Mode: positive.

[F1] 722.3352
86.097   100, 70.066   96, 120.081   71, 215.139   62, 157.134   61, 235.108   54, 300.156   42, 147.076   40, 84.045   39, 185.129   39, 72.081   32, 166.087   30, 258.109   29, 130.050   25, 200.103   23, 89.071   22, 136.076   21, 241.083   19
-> Ion C32H48N7O12+, likely [M+H]+ of C32H47N7O12; structure open. Eluted at 2.8 min.
Assigned peaks: 70.066: C4H8N+; 72.081: C4H10N+; 84.045: C4H6NO+; 86.097: C5H12N+; 89.071: C3H9N2O+; 120.081: C8H10N+; 130.050: C5H8NO3+; 136.076: C8H10NO+; 147.076: C5H11N2O3+; 157.134: C8H17N2O+; 166.087: C9H12NO2+; 185.129: C9H17N2O2+; 200.103: C8H14N3O3+; 215.139: C10H19N2O3+; 235.108: C12H15N2O3+; 258.109: C10H16N3O5+

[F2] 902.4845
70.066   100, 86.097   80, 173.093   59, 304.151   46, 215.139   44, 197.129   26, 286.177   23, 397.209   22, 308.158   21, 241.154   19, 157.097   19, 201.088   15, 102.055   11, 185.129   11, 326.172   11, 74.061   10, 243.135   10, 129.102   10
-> Best ion formula, uncertain: C39H68N9O15+. Eluted at 2.8 min.
Assigned peaks: 70.066: C4H8N+; 74.061: C3H8NO+; 86.097: C5H12N+; 102.055: C4H8NO2+; 157.097: C7H13N2O2+; 173.093: C7H13N2O3+; 185.129: C9H17N2O2+; 197.129: C10H17N2O2+; 215.139: C10H19N2O3+; 241.154: C12H21N2O3+; 243.135: C11H19N2O4+; 308.158: C11H18N9O2+

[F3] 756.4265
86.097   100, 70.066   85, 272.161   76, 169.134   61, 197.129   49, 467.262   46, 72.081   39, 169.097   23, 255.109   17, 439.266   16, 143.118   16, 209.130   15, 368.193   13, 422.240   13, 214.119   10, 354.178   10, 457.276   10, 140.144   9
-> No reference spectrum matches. No formula scored well. Small ions: 169.134 C9H17N2O+, 143.118 C7H15N2O+, 140.144 C9H18N+, 86.097 C5H12N+, 72.081 C4H10N+, 70.066 C4H8N+. Possible markers: 86.097 (leucine or isoleucine immonium), 70.066 (proline immonium). Eluted at 2.8 min.

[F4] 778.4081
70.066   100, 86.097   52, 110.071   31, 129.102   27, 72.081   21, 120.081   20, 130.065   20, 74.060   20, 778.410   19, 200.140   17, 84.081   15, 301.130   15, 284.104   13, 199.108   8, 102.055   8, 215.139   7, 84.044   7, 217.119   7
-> Best ion formula, uncertain: C35H56N9O11+. Another ion of the same compound would help confirm this. Eluted at 2.8 min.
Assigned peaks: 70.066: C4H8N+; 72.081: C4H10N+; 74.060: C3H8NO+; 84.044: C4H6NO+; 84.081: C5H10N+; 86.097: C5H12N+; 102.055: C4H8NO2+; 110.071: C5H8N3+; 120.081: C8H10N+; 130.065: C9H8N+; 199.108: C9H15N2O3+; 200.140: C9H18N3O2+; 215.139: C10H19N2O3+; 217.119: C9H17N2O4+; 284.104: C15H14N3O3+; 301.130: C15H17N4O3+; 778.410: precursor

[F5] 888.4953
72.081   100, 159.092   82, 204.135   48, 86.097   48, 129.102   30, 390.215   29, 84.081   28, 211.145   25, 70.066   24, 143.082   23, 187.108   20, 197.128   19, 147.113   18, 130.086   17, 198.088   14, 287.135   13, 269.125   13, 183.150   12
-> Best ion formula, uncertain: C41H66N11O11+. Eluted at 2.8 min.
Assigned peaks: 70.066: C4H8N+; 72.081: C4H10N+; 84.081: C5H10N+; 86.097: C5H12N+; 130.086: C6H12NO2+; 143.082: C6H11N2O2+; 147.113: C6H15N2O2+; 159.092: C10H11N2+; 183.150: C10H19N2O+; 187.108: C8H15N2O3+; 197.128: C10H17N2O2+; 198.088: C8H12N3O3+; 204.135: C8H18N3O3+; 211.145: C11H19N2O2+

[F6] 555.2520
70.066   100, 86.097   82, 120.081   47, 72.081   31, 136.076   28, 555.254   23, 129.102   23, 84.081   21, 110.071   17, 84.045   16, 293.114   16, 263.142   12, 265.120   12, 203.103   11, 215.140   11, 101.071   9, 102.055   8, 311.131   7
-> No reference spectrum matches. Candidate ion formulas, none certain: C21H39N4O13+ (97% of fragment height). Small ions: 136.076 C8H10NO+, 120.081 C8H10N+, 110.071 C5H8N3+, 102.055 C4H8NO2+, 101.071 C4H9N2O+, 86.097 C5H12N+, 84.081 C5H10N+, 84.045 C4H6NO+, 72.081 C4H10N+, 70.066 C4H8N+. Possible markers: 136.076 (tyrosine immonium), 120.081 (phenylalanine immonium), 110.071 (histidine immonium). Eluted at 2.9 min.

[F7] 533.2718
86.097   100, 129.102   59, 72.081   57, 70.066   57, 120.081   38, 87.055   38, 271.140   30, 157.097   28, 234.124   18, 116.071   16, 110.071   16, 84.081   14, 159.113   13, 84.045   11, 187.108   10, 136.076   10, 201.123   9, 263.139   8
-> [M+H]+ of C25H36N6O7; a weak lead is CC(C)C(NC(=O)CN)C(=O)NC(CC(N)=O)C(=O)NC(Cc1ccccc1)C(=O)N1CCCC1C(=O)O or something close to it. Eluted at 2.9 min.
Assigned peaks: 70.066: C4H8N+; 72.081: C4H10N+; 84.045: C4H6NO+; 84.081: C5H10N+; 86.097: C5H12N+; 87.055: C3H7N2O+; 110.071: C5H8N3+; 116.071: C5H10NO2+; 120.081: C8H10N+; 136.076: C8H10NO+; 157.097: C7H13N2O2+; 159.113: C7H15N2O2+; 187.108: C8H15N2O3+; 201.123: C9H17N2O3+; 234.124: C12H16N3O2+; 263.139: C14H19N2O3+; 271.140: C11H19N4O4+
Chance of each structure for C25H36N6O7 [M+H]+: CC(C)C(NC(=O)CN)C(=O)NC(CC(N)=O)C(=O)NC(Cc1ccccc1)C(=O)N1CCCC1C(=O)O (0.56); other (0.44)

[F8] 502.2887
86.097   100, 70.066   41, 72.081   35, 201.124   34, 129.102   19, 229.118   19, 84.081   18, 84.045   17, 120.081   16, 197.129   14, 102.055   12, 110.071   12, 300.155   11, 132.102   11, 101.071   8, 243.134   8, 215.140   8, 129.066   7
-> Best ion formula, uncertain: C22H40N5O8+. Eluted at 2.9 min.
Assigned peaks: 70.066: C4H8N+; 72.081: C4H10N+; 84.045: C4H6NO+; 84.081: C5H10N+; 86.097: C5H12N+; 101.071: C4H9N2O+; 102.055: C4H8NO2+; 110.071: C5H8N3+; 120.081: C8H10N+; 129.066: C5H9N2O2+; 132.102: C6H14NO2+; 197.129: C10H17N2O2+; 201.124: C9H17N2O3+; 215.140: C10H19N2O3+; 229.118: C10H17N2O4+; 243.134: C11H19N2O4+; 300.155: C13H22N3O5+

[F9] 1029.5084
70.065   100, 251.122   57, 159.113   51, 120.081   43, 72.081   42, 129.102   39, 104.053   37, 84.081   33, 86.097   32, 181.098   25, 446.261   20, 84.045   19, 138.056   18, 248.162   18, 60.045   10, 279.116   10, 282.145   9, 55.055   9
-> Best ion formula, uncertain: C48H73N10O13S+. This scan alone may not settle the call. Eluted at 3.0 min.
Assigned peaks: 55.055: C4H7+; 60.045: C2H6NO+; 70.065: C4H8N+; 72.081: C4H10N+; 84.045: C4H6NO+; 84.081: C5H10N+; 86.097: C5H12N+; 104.053: C4H10NS+; 120.081: C8H10N+; 138.056: C7H8NO2+; 159.113: C7H15N2O2+

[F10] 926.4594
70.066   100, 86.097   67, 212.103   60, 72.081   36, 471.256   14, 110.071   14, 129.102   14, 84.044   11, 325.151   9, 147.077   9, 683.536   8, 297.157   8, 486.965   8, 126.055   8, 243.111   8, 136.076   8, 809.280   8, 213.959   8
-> Best ion formula, uncertain: C39H69N9NaO13S+. Another ion of the same compound would help confirm this. Eluted at 3.0 min.
Assigned peaks: 70.066: C4H8N+; 72.081: C4H10N+; 84.044: C4H6NO+; 86.097: C5H12N+; 110.071: C5H8N3+; 126.055: C6H8NO2+; 136.076: C8H10NO+; 683.536: C38H67N8O3+

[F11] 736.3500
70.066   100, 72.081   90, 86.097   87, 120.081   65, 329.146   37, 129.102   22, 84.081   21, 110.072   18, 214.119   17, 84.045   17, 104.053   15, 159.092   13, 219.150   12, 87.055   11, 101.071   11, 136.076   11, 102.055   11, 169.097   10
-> Best ion formula, uncertain: C33H50N7O12+. Eluted at 3.0 min.
Assigned peaks: 70.066: C4H8N+; 72.081: C4H10N+; 84.045: C4H6NO+; 84.081: C5H10N+; 86.097: C5H12N+; 87.055: C3H7N2O+; 101.071: C4H9N2O+; 102.055: C4H8NO2+; 110.072: C5H8N3+; 120.081: C8H10N+; 136.076: C8H10NO+; 159.092: C10H11N2+; 169.097: C8H13N2O2+; 214.119: C9H16N3O3+; 219.150: C13H19N2O+
Chance of each structure for C33H49N7O12 [M+H]+: CCC(C)C(NC(=O)C(CC(=O)O)NC(=O)C(CC(N)=O)NC(=O)C(N)C(C)C)C(=O)NC(Cc1ccccc1)C(=O)NC(CCC(=O)O)C(=O)O (in silico) (0.10); other (0.90)

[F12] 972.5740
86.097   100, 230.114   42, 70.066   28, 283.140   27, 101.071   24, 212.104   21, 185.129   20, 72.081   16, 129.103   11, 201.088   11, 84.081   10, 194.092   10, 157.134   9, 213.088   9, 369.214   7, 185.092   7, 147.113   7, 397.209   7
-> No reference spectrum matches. No formula scored well. Small ions: 157.134 C8H17N2O+, 147.113 C6H15N2O2+, 101.071 C4H9N2O+, 86.097 C5H12N+, 84.081 C5H10N+, 72.081 C4H10N+, 70.066 C4H8N+. Possible markers: 86.097 (leucine or isoleucine immonium), 70.066 (proline immonium). Eluted at 3.0 min.

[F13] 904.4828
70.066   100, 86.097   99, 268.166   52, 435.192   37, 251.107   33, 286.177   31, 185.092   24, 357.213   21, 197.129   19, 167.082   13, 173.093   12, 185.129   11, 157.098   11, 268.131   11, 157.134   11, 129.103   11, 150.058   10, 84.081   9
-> Ion C39H70N9O13S+, likely [M+H]+ of C39H69N9O13S; structure open. Eluted at 3.0 min.
Assigned peaks: 70.066: C4H8N+; 84.081: C5H10N+; 86.097: C5H12N+; 150.058: C5H12NO2S+; 157.098: C7H13N2O2+; 157.134: C8H17N2O+; 173.093: C7H13N2O3+; 185.129: C9H17N2O2+

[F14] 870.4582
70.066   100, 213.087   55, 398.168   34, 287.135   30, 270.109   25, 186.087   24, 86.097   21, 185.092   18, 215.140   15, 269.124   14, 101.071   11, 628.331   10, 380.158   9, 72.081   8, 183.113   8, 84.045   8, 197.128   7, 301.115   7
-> Ion C38H64N9O14+, likely [M+H]+ of C38H63N9O14; structure open. Eluted at 3.0 min.
Assigned peaks: 70.066: C4H8N+; 72.081: C4H10N+; 84.045: C4H6NO+; 86.097: C5H12N+; 101.071: C4H9N2O+; 183.113: C9H15N2O2+; 185.092: C8H13N2O3+; 186.087: C7H12N3O3+; 197.128: C10H17N2O2+; 213.087: C9H13N2O4+; 215.140: C10H19N2O3+; 270.109: C11H16N3O5+

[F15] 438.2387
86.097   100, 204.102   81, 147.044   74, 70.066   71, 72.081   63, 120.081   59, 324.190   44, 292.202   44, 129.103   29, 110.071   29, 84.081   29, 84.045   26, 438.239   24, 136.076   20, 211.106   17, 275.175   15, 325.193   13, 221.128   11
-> Tentatively Dicoumaroyl Spermidine, O=C(C=Cc1ccc(O)cc1)NCCCCNCCCNC(=O)C=Cc1ccc(O)cc1 (C25H31N3O4, [M+H]+). Eluted at 3.0 min.
Assigned peaks: 70.066: C4H8N+; 72.081: C4H10N+; 84.045: C4H6NO+; 84.081: C5H10N+; 86.097: C5H12N+; 110.071: C5H8N3+; 120.081: C8H10N+; 136.076: C8H10NO+; 147.044: C9H7O2+; 204.102: C12H14NO2+; 275.175: C16H23N2O2+; 292.202: C16H26N3O2+; 438.239: precursor
Chance of each structure for C25H31N3O4 [M+H]+: Dicoumaroyl Spermidine, O=C(C=Cc1ccc(O)cc1)NCCCCNCCCNC(=O)C=Cc1ccc(O)cc1 (0.66); O=C1CC(c2ccc(O)cc2)NCCCN(C(=O)C=Cc2ccc(O)cc2)CCCCN1 (0.05); NCCCNCCCCN(C(=O)C=Cc1ccc(O)cc1)C(=O)C=Cc1ccc(O)cc1 (0.03); other (0.26)

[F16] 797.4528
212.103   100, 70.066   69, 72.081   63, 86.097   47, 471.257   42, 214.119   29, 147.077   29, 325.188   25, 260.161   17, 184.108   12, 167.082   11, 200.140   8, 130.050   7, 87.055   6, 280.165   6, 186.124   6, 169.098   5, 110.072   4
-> Ion C35H61N10O11+, likely [M+H]+ of C35H60N10O11; structure open. Eluted at 3.0 min.
Assigned peaks: 70.066: C4H8N+; 72.081: C4H10N+; 86.097: C5H12N+; 87.055: C3H7N2O+; 110.072: C5H8N3+; 130.050: C5H8NO3+; 147.077: C5H11N2O3+; 167.082: C8H11N2O2+; 169.098: C8H13N2O2+; 184.108: C8H14N3O2+; 186.124: C8H16N3O2+; 200.140: C9H18N3O2+; 212.103: C9H14N3O3+; 214.119: C9H16N3O3+; 260.161: C11H22N3O4+; 280.165: C14H22N3O3+

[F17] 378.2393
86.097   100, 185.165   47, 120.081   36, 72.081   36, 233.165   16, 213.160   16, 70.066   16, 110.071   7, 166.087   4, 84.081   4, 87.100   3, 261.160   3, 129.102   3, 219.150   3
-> [M+H]+ of C20H31N3O4; a weak lead is Val-Ile-Phe, CCC(C)C(NC(=O)C(N)C(C)C)C(=O)NC(Cc1ccccc1)C(=O)O or something close to it. Eluted at 3.0 min.
Assigned peaks: 70.066: C4H8N+; 72.081: C4H10N+; 84.081: C5H10N+; 86.097: C5H12N+; 110.071: C5H8N3+; 120.081: C8H10N+; 166.087: C9H12NO2+; 185.165: C10H21N2O+; 213.160: C11H21N2O2+; 233.165: C14H21N2O+
Chance of each structure for C20H31N3O4 [M+H]+: Val-Leu-Phe, CC(C)CC(NC(=O)C(N)C(C)C)C(=O)NC(Cc1ccccc1)C(=O)O (0.19); Val-Ile-Phe, CCC(C)C(NC(=O)C(N)C(C)C)C(=O)NC(Cc1ccccc1)C(=O)O (0.08); other (0.73)

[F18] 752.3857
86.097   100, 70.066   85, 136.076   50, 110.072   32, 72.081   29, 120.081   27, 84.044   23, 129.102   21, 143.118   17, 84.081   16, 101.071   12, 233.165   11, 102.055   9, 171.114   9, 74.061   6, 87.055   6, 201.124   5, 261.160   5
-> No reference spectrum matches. No formula scored well. Small ions: 143.118 C7H15N2O+, 136.076 C8H10NO+, 120.081 C8H10N+, 110.072 C5H8N3+, 102.055 C4H8NO2+, 101.071 C4H9N2O+, 87.055 C3H7N2O+, 86.097 C5H12N+, 84.081 C5H10N+, 84.044 C4H6NO+, 74.061 C3H8NO+, 72.081 C4H10N+, 70.066 C4H8N+. Possible markers: 136.076 (tyrosine immonium), 120.081 (phenylalanine immonium), 110.072 (histidine immonium). Eluted at 3.0 min.

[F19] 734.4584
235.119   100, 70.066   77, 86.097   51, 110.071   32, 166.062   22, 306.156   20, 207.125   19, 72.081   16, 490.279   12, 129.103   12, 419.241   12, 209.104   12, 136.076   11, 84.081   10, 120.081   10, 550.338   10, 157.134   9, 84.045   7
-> Ion C35H60N9O8+, likely [M+H]+ of C35H59N9O8; structure open. Class: Polypeptides. This scan alone may not settle the call. Eluted at 3.0 min.
Assigned peaks: 70.066: C4H8N+; 72.081: C4H10N+; 84.045: C4H6NO+; 84.081: C5H10N+; 86.097: C5H12N+; 110.071: C5H8N3+; 120.081: C8H10N+; 136.076: C8H10NO+; 157.134: C8H17N2O+; 166.062: C7H8N3O2+; 207.125: C10H15N4O+; 209.104: C9H13N4O2+; 235.119: C11H15N4O2+

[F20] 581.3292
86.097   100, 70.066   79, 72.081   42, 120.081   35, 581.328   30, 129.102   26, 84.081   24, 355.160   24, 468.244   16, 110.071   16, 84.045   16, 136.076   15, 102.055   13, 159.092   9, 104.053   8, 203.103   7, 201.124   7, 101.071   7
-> Best ion formula, uncertain: C25H46N6NaO8+. Another ion of the same compound would help confirm this. Eluted at 3.0 min.
Assigned peaks: 70.066: C4H8N+; 72.081: C4H10N+; 84.045: C4H6NO+; 84.081: C5H10N+; 86.097: C5H12N+; 101.071: C4H9N2O+; 102.055: C4H8NO2+; 110.071: C5H8N3+; 120.081: C8H10N+; 136.076: C8H10NO+; 159.092: C10H11N2+; 201.124: C9H17N2O3+; 355.160: C13H24N4NaO6+; 468.244: C19H35N5NaO7+; 581.328: precursor

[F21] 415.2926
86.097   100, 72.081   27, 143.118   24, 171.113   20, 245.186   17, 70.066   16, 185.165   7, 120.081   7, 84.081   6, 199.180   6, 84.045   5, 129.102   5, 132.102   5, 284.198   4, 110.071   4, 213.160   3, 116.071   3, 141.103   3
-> [M+H]+ of C20H38N4O5; a weak lead is CC(C)CC(NC(=O)C(CC(C)C)NC(=O)C(NC(=O)C(C)N)C(C)C)C(=O)O or something close to it. Class: Polypeptides. Eluted at 3.1 min.
Assigned peaks: 70.066: C4H8N+; 72.081: C4H10N+; 84.045: C4H6NO+; 84.081: C5H10N+; 86.097: C5H12N+; 120.081: C8H10N+; 132.102: C6H14NO2+; 143.118: C7H15N2O+; 171.113: C8H15N2O2+; 185.165: C10H21N2O+; 199.180: C11H23N2O+; 245.186: C12H25N2O3+

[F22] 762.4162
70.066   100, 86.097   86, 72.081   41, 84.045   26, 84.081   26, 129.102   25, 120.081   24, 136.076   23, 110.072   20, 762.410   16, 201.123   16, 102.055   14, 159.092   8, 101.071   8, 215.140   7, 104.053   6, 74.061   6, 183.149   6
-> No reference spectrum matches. No formula scored well. Small ions: 159.092 C10H11N2+, 136.076 C8H10NO+, 120.081 C8H10N+, 102.055 C4H8NO2+, 101.071 C4H9N2O+, 86.097 C5H12N+, 84.081 C5H10N+, 84.045 C4H6NO+, 74.061 C3H8NO+, 72.081 C4H10N+, 70.066 C4H8N+. Possible markers: 136.076 (tyrosine immonium), 120.081 (phenylalanine immonium), 86.097 (leucine or isoleucine immonium). Eluted at 3.1 min.

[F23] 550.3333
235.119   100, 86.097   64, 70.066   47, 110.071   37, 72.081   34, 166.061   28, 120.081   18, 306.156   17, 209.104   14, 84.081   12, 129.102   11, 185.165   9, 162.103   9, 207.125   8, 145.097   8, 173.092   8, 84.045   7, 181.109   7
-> Ion C26H44N7O6+, likely [M+H]+ of C26H43N7O6; structure open. This scan alone may not settle the call. Eluted at 3.1 min.
Assigned peaks: 70.066: C4H8N+; 72.081: C4H10N+; 84.045: C4H6NO+; 84.081: C5H10N+; 86.097: C5H12N+; 110.071: C5H8N3+; 120.081: C8H10N+; 145.097: C6H13N2O2+; 162.103: C9H12N3+; 166.061: C7H8N3O2+; 173.092: C7H13N2O3+; 181.109: C8H13N4O+; 185.165: C10H21N2O+; 209.104: C9H13N4O2+; 235.119: C11H15N4O2+; 306.156: C14H20N5O3+

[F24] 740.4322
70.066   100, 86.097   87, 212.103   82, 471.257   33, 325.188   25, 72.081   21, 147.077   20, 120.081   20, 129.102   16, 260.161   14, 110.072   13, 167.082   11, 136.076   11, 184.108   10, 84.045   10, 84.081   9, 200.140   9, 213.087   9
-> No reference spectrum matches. No formula scored well. Small ions: 167.082 C8H11N2O2+, 147.077 C5H11N2O3+, 136.076 C8H10NO+, 120.081 C8H10N+, 110.072 C5H8N3+, 86.097 C5H12N+, 84.081 C5H10N+, 84.045 C4H6NO+, 72.081 C4H10N+, 70.066 C4H8N+. Possible markers: 120.081 (phenylalanine immonium), 86.097 (leucine or isoleucine immonium), 70.066 (proline immonium). Eluted at 3.1 min.

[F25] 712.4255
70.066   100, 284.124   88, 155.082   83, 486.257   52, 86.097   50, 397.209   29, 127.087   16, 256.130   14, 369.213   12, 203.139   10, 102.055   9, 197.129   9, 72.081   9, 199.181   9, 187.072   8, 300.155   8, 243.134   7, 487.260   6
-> Ion C33H58N7O10+, likely [M+H]+ of C33H57N7O10; structure open. Eluted at 3.1 min.
Assigned peaks: 70.066: C4H8N+; 72.081: C4H10N+; 86.097: C5H12N+; 102.055: C4H8NO2+; 127.087: C6H11N2O+; 155.082: C7H11N2O2+; 187.072: C7H11N2O4+; 197.129: C10H17N2O2+; 199.181: C11H23N2O+; 203.139: C9H19N2O3+; 243.134: C11H19N2O4+; 256.130: C11H18N3O4+; 284.124: C12H18N3O5+; 300.155: C13H22N3O5+; 486.257: C21H36N5O8+

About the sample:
Species: Mus musculus
Acquired on: Q Exactive
This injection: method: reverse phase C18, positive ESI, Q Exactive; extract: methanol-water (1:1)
Data set: ABX 3D Mouse Plates 1-16
Keywords: 3DMouse
